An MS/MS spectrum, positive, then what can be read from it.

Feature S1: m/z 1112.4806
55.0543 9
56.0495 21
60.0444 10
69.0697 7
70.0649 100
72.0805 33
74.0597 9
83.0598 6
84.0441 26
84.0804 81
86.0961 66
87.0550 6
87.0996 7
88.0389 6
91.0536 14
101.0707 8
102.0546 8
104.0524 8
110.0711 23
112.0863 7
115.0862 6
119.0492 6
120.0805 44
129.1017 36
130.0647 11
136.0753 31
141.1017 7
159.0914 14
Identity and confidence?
Ion formula probably C56H70N7O17+. RT = 5.1 min

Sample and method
Organism: Mus musculus
MS platform: Q Exactive
Sample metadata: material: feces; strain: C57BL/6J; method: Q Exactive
Dataset: Hyperglycemic Gut Antibiotic Resilience
